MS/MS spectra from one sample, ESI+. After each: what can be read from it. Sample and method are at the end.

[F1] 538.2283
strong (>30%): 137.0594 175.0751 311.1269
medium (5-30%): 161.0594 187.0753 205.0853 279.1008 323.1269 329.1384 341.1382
[M+NH4]+ of C26H32O11; a weak lead is COc1cc(C2Oc3c(OC)cc(C=CCO)cc3C2COC2OC(CO)C(O)C(O)C2O)ccc1O or something close to it. Likely class: 2-arylbenzofuran flavonoids. (p = 0.51). Eluted at 4.4 min.
Ranked candidates for C26H32O11 [M+NH4]+: Dehydrodiconiferyl alcohol 4-O-beta-D-glucopyranoside, COc1cc(C2Oc3c(OC)cc(C=CCO)cc3C2CO)ccc1OC1OC(CO)C(O)C(O)C1O: 30%; COc1cc(C2Oc3c(OC)cc(C=CCO)cc3C2COC2OC(CO)C(O)C(O)C2O)ccc1O: 5%; COc1cc(C2Oc3c(OC)cc(C=CCOC4OC(CO)C(O)C(O)C4O)cc3C2CO)ccc1O: 5%; other: 60%
Annotated peaks: m/z 137.0594 C8H9O2+; m/z 161.0594 C10H9O2+; m/z 175.0751 C11H11O2+; m/z 187.0753 C12H11O2+; m/z 205.0853 C12H13O3+; m/z 279.1008 C18H15O3+; m/z 311.1269 C19H19O4+; m/z 329.1384 C19H21O5+; m/z 341.1382 C20H21O5+ loss of C6H15NO6

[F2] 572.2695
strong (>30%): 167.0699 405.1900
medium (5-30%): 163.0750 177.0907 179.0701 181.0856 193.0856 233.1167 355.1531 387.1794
[M+NH4]+ of C27H38O12; a weak lead is Ssioriside, COc1cc(CC(CO)C(COC2OCC(O)C(O)C2O)Cc2cc(OC)c(O)c(OC)c2)cc(OC)c1O or something close to it. Likely class: Lignan glycosides. (p = 0.69). Eluted at 4.6 min.
Ranked candidates for C27H38O12 [M+NH4]+: Ssioriside, COc1cc(CC(CO)C(COC2OCC(O)C(O)C2O)Cc2cc(OC)c(O)c(OC)c2)cc(OC)c1O: 69%; other: 31%
Annotated peaks: m/z 163.0750 C10H11O2+; m/z 167.0699 C9H11O3+; m/z 177.0907 C11H13O2+; m/z 179.0701 C10H11O3+; m/z 181.0856 C10H13O3+; m/z 193.0856 C11H13O3+; m/z 233.1167 C14H17O3+; m/z 405.1900 C22H29O7+ loss of C5H13NO5

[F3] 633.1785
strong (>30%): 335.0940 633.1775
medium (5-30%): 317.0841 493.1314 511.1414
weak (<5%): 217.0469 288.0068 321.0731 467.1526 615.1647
Ion C28H34NaO15+, likely [M+Na]+ of C28H34O15; structure open. (p = 0.99). Eluted at 4.9 min.
Ranked candidates for C28H34O15 [M+Na]+: O=C(O)C1=COC(OC2OC(COC3OCC(O)C(O)C3O)C(O)C(O)C2O)C2=C(COC(=O)c3ccccc3)CCC12: 25%; other: 75%
Annotated peaks: m/z 217.0469 C10H10NaO4+; m/z 317.0841 C11H18NaO9+; m/z 321.0731 C17H14NaO5+; m/z 335.0940 C11H20NaO10+; m/z 511.1414 C21H28NaO13+ loss of C7H6O2; m/z 615.1647 C28H32NaO14+ loss of H2O; m/z 633.1775 precursor

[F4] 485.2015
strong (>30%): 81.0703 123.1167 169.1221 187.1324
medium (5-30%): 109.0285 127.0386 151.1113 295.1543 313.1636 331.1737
Tentative composition C23H33O11+. Another ion of the same compound would help confirm this. (p = 0.57). Eluted at 4.8 min.
Annotated peaks: m/z 81.0703 C6H9+; m/z 109.0285 C6H5O2+; m/z 123.1167 C9H15+; m/z 127.0386 C6H7O3+; m/z 151.1113 C10H15O+; m/z 169.1221 C10H17O2+; m/z 187.1324 C10H19O3+; m/z 295.1543 C16H23O5+ loss of C7H10O6; m/z 313.1636 C16H25O6+ loss of C7H8O5; m/z 331.1737 C16H27O7+ loss of C7H6O4

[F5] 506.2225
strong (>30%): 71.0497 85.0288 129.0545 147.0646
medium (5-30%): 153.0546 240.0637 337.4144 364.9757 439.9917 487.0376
[M+NH4]+ of C22H32O12; a weak lead is C=CCc1cc(OC)c(O)c(OC2OC(COC3OC(C)C(O)C(O)C3O)C(O)C(O)C2O)c1 or something close to it. (p = 0.51). Eluted at 4.1 min.
Ranked candidates for C22H32O12 [M+NH4]+: C=CCc1cc(OC)c(O)c(OC2OC(COC3OC(C)C(O)C(O)C3O)C(O)C(O)C2O)c1: 16%; COc1cc(C=CCO)ccc1OC1OC(COC2OC(C)C(O)C(O)C2O)C(O)C(O)C1O: 3%; other: 81%
Annotated peaks: m/z 71.0497 C4H7O+; m/z 85.0288 C4H5O2+; m/z 129.0545 C6H9O3+; m/z 147.0646 C6H11O4+; m/z 153.0546 C8H9O3+

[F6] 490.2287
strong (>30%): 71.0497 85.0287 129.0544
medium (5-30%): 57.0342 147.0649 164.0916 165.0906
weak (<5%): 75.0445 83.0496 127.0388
[M+NH4]+ of C22H32O11; a weak lead is Eugenol rutinoside, C=CCc1ccc(OC2OC(COC3OC(C)C(O)C(O)C3O)C(O)C(O)C2O)c(OC)c1 or something close to it. (p = 0.52). Eluted at 4.8 min.
Ranked candidates for C22H32O11 [M+NH4]+: Eugenol rutinoside, C=CCc1ccc(OC2OC(COC3OC(C)C(O)C(O)C3O)C(O)C(O)C2O)c(OC)c1: 35%; other: 65%
Annotated peaks: m/z 57.0342 C3H5O+; m/z 71.0497 C4H7O+; m/z 75.0445 C3H7O2+; m/z 83.0496 C5H7O+; m/z 85.0287 C4H5O2+; m/z 129.0544 C6H9O3+; m/z 147.0649 C6H11O4+; m/z 164.0916 C6H14NO4+; m/z 165.0906 C10H13O2+

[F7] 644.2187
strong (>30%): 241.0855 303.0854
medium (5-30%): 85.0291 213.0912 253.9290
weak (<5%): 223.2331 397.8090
Tentative composition C28H38NO16+. (p = 0.74). Eluted at 4.9 min.
Ranked candidates for C28H34O16 [M+NH4]+: COc1cc(OC2OC(COC3OC(CO)C(O)C(O)C3O)C(O)C(O)C2O)c2c(O)c3c(=O)oc(C)cc3c(OC)c2c1: 13%; COc1ccc(C2CC(=O)c3c(O)cc(OC4OC(CO)C(O)C(O)C4O)cc3O2)cc1OC1OC(CO)C(O)C(O)C1O: 5%; COc1cc(C2Oc3cc(O)cc(O)c3C=C2OC2OC(CO)C(O)C(O)C2OC2OC(CO)C(O)C(O)C2O)ccc1O: 4%; 5-O-Methyleriodictyol 7-glucosyl-(1->4)-galactoside, COc1cc(OC2OC(CO)C(OC3OC(CO)C(O)C(O)C3O)C(O)C2O)cc2c1C(=O)CC(c1ccc(O)c(O)c1)O2: 4%; other: 74%
Annotated peaks: m/z 85.0291 C4H5O2+; m/z 213.0912 C14H13O2+; m/z 241.0855 C15H13O3+; m/z 303.0854 C16H15O6+

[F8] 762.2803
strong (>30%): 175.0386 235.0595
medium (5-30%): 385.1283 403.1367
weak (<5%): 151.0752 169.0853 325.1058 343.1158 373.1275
Tentative composition C33H48NO19+. (p = 0.61). Eluted at 4.3 min.
Annotated peaks: m/z 175.0386 C10H7O3+; m/z 235.0595 C12H11O5+; m/z 385.1283 C21H21O7+; m/z 403.1367 C21H23O8+

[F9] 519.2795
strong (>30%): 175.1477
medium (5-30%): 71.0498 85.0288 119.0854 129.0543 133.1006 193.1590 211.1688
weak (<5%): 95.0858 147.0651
Ion C25H43O11+, likely [M+H]+ of C25H42O11; structure open. (p = 0.87). Eluted at 4.4 min.
Annotated peaks: m/z 71.0498 C4H7O+; m/z 85.0288 C4H5O2+; m/z 95.0858 C7H11+; m/z 119.0854 C9H11+; m/z 129.0543 C6H9O3+; m/z 133.1006 C10H13+; m/z 147.0651 C6H11O4+; m/z 175.1477 C13H19+; m/z 193.1590 C13H21O+; m/z 211.1688 C13H23O2+

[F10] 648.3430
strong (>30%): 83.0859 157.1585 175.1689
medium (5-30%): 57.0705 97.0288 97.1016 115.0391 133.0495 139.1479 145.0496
Ranked ion formulas (unconfirmed): C27H54NO16+ (79% of fragment height). Top candidate: [M+NH4]+ of C27H50O16. If C27H54NO16+: fragments: 175.1689 C10H23O2+, 157.1585 C10H21O+, 145.0496 C6H9O4+, 139.1479 C10H19+, 133.0495 C5H9O4+, 115.0391 C5H7O3+, 97.1016 C7H13+, 97.0288 C5H5O2+, 83.0859 C6H11+, 57.0705 C4H9+. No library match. Eluted at 4.2 min.

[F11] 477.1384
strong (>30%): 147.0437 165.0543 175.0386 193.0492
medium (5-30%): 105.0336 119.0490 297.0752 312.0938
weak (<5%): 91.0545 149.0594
[M+H]+ of C23H24O11; a weak lead is O=C1OC2C=C(COC(=O)c3ccccc3)C3C(OC4OC(CO)C(O)C(O)C4O)OC=C1C23 or something close to it. (p = 0.51). Eluted at 4.7 min.
Ranked candidates: O=C1OC2C=C(COC(=O)c3ccccc3)C3C(OC4OC(CO)C(O)C(O)C4O)OC=C1C23 as [M+H]+: 35%; O=C(O)C1=COC(OC2OC(CO)C(O)C(O)C2O)C2C(COC(=O)c3ccccc3)=CC(O)C12 as [M+H-H2O]+: 8%; O=C(O)C1=COC(OC2OC(CO)C(O)C(O)C2O)C2C(COC(=O)c3ccccc3)=CCC12O as [M+H-H2O]+: 6%; other: 51%
Annotated peaks: m/z 91.0545 C7H7+; m/z 105.0336 C7H5O+; m/z 119.0490 C8H7O+; m/z 147.0437 C9H7O2+; m/z 149.0594 C9H9O2+; m/z 165.0543 C9H9O3+; m/z 175.0386 C10H7O3+; m/z 193.0492 C10H9O4+; m/z 297.0752 C17H13O5+ loss of C6H12O6

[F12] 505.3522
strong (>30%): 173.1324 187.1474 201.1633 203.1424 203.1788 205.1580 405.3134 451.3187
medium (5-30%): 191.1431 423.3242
[M+H]+ of C30H48O6; a weak lead is Arjungenin, CC1(C)CCC2(C(=O)O)CCC3(C)C(=CCC4C5(C)CC(O)C(O)C(C)(CO)C5CCC43C)C2C1O or something close to it. (p = 0.50). Eluted at 5.1 min.
Annotated peaks: m/z 173.1324 C13H17+; m/z 187.1474 C14H19+; m/z 191.1431 C13H19O+; m/z 201.1633 C15H21+; m/z 203.1424 C14H19O+; m/z 203.1788 C15H23+; m/z 205.1580 C14H21O+; m/z 405.3134 C29H41O+ loss of CH8O5; m/z 423.3242 C29H43O2+ loss of CH6O4; m/z 451.3187 C30H43O3+ loss of 3 H2O

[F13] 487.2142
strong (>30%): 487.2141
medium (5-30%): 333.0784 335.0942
[M+Na]+ of C21H36O11; a weak lead is C=CC(C)(CCC=C(C)CO)OC1OC(COC2OCC(O)(CO)C2O)C(O)C(O)C1O or something close to it. (p = 0.51). Eluted at 4.2 min.
Ranked candidates for C21H36O11 [M+Na]+: C=CC(C)(CCC=C(C)CO)OC1OC(COC2OCC(O)C(O)C2O)C(O)C(O)C1O: 8%; C=CC(C)(CCC=C(C)CO)OC1OC(COC2OCC(O)(CO)C2O)C(O)C(O)C1O: 5%; other: 87%
Annotated peaks: m/z 333.0784 C11H18NaO10+ loss of C10H18O; m/z 335.0942 C11H20NaO10+ loss of C10H16O; m/z 487.2141 precursor

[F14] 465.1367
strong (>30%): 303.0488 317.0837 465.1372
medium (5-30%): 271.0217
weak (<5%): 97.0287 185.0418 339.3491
Ion C20H26NaO11+, likely [M+Na]+ of C20H26O11; structure open. (p = 0.77). Eluted at 4.6 min.
Ranked candidates for C20H26O11 [M+Na]+: O=C(C=Cc1ccccc1)OC1OC(COC2OCC(O)C(O)C2O)C(O)C(O)C1O: 17%; 1-O-E-Cinnamoyl-(6-arabinosylglucose), O=C(C=Cc1ccccc1)OC1OC(COC2OC(CO)C(O)C2O)C(O)C(O)C1O: 6%; other: 77%
Annotated peaks: m/z 271.0217 C12H8NaO6+ loss of C8H18O5; m/z 317.0837 C11H18NaO9+ loss of C9H8O2; m/z 465.1372 precursor

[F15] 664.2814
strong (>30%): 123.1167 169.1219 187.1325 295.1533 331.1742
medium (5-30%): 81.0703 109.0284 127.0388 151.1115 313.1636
Ranked ion formulas (unconfirmed): C29H46NO16+ (98% of fragment height). Top candidate: [M+NH4]+ of C29H42O16. If C29H46NO16+: assigned ions: 331.1742 C16H27O7+, 313.1636 C16H25O6+, 295.1533 C16H23O5+, 187.1325 C10H19O3+, 169.1219 C10H17O2+, 151.1115 C10H15O+, 127.0388 C6H7O3+, 123.1167 C9H15+, 109.0284 C6H5O2+, 81.0703 C6H9+. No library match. Eluted at 4.8 min.

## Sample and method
Organism: Pentas
Acquired on: Orbitrap Fusion
Study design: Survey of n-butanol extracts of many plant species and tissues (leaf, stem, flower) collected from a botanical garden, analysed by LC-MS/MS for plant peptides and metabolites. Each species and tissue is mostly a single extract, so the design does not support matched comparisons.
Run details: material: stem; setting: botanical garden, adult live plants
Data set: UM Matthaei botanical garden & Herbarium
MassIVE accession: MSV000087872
